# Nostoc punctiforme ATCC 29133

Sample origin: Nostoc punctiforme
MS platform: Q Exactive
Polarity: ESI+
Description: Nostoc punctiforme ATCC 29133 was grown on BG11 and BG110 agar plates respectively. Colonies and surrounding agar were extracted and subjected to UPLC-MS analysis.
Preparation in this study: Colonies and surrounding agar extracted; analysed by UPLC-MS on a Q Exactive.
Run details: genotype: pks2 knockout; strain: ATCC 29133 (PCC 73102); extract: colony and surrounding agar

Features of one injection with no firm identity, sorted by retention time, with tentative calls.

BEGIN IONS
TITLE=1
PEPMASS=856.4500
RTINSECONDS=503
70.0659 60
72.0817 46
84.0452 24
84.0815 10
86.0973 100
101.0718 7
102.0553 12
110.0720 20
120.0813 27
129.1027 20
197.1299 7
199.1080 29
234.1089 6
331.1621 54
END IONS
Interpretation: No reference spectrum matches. No formula scored well. Low-mass fragments fit 120.0813 C8H10N+, 102.0553 C4H8NO2+, 101.0718 C4H9N2O+, 86.0973 C5H12N+, 84.0815 C5H10N+, 84.0452 C4H6NO+, 72.0817 C4H10N+, 70.0659 C4H8N+. Commonly read as 120.0813 (phenylalanine immonium), 86.0973 (leucine or isoleucine immonium), 84.0452 (glutamate or glutamine fragment), though other structures fit.

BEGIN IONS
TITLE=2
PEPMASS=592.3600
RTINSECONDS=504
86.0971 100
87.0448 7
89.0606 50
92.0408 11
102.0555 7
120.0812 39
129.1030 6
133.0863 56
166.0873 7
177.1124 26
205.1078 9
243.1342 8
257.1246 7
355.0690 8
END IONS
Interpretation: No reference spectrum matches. No formula scored well. Low-mass fragments fit 120.0812 C8H10N+, 102.0555 C4H8NO2+, 89.0606 C4H9O2+, 87.0448 C4H7O2+, 86.0971 C5H12N+. Commonly read as 120.0812 (phenylalanine immonium), 89.0606 (polyethylene glycol unit), 86.0971 (leucine or isoleucine immonium), though other structures fit.

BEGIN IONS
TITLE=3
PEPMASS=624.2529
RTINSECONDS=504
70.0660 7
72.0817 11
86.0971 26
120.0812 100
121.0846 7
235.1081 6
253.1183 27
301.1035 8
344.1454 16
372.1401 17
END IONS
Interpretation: C27H38N5O12+; most likely C27H37N5O12 as [M+H]+. No structure assigned.
Peak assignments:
  70.0660 C4H8N+
  72.0817 C4H10N+
  86.0971 C5H12N+
  120.0812 C8H10N+
  235.1081 C12H15N2O3+

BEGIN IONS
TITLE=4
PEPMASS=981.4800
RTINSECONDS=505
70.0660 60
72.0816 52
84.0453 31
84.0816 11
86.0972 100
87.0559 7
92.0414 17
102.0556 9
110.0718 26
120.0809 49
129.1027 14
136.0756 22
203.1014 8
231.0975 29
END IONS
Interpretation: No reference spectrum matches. No formula scored well. Low-mass fragments fit 120.0809 C8H10N+, 102.0556 C4H8NO2+, 87.0559 C3H7N2O+, 86.0972 C5H12N+, 84.0816 C5H10N+, 84.0453 C4H6NO+, 72.0816 C4H10N+, 70.0660 C4H8N+. Commonly read as 120.0809 (phenylalanine immonium), 86.0972 (leucine or isoleucine immonium), 84.0453 (glutamate or glutamine fragment), though other structures fit.

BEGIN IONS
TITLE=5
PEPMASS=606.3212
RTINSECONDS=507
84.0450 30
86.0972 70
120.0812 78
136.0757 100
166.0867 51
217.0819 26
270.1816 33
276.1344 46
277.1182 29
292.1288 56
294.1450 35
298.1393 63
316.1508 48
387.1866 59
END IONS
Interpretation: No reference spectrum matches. No formula scored well. Low-mass fragments fit 120.0812 C8H10N+, 86.0972 C5H12N+, 84.0450 C4H6NO+. Commonly read as 120.0812 (phenylalanine immonium), 86.0972 (leucine or isoleucine immonium), 84.0450 (glutamate or glutamine fragment), though other structures fit.

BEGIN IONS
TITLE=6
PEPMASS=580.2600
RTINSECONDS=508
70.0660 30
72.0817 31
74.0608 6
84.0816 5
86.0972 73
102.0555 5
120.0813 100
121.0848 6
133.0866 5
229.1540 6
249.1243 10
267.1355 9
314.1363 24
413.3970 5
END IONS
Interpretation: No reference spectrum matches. No formula scored well. Low-mass fragments fit 120.0813 C8H10N+, 102.0555 C4H8NO2+, 86.0972 C5H12N+, 74.0608 C3H8NO+, 72.0817 C4H10N+, 70.0660 C4H8N+. Commonly read as 120.0813 (phenylalanine immonium), 86.0972 (leucine or isoleucine immonium), 70.0660 (proline immonium), though other structures fit.

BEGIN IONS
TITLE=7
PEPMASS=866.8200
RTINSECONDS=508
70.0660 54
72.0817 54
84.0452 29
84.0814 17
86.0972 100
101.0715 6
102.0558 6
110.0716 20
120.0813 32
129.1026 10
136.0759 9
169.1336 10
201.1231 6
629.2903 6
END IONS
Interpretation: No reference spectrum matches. No formula scored well. Low-mass fragments fit 120.0813 C8H10N+, 102.0558 C4H8NO2+, 101.0715 C4H9N2O+, 86.0972 C5H12N+, 84.0814 C5H10N+, 84.0452 C4H6NO+, 72.0817 C4H10N+, 70.0660 C4H8N+. Commonly read as 120.0813 (phenylalanine immonium), 86.0972 (leucine or isoleucine immonium), 84.0814 (lysine or pipecolate immonium), though other structures fit.

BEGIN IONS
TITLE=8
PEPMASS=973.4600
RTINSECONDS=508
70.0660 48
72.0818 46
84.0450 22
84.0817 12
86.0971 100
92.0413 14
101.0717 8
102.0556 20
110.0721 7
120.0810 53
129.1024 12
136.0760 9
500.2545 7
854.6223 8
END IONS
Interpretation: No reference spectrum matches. No formula scored well. Low-mass fragments fit 120.0810 C8H10N+, 102.0556 C4H8NO2+, 101.0717 C4H9N2O+, 86.0971 C5H12N+, 84.0817 C5H10N+, 84.0450 C4H6NO+, 72.0818 C4H10N+, 70.0660 C4H8N+. Commonly read as 120.0810 (phenylalanine immonium), 86.0971 (leucine or isoleucine immonium), 84.0450 (glutamate or glutamine fragment), though other structures fit.
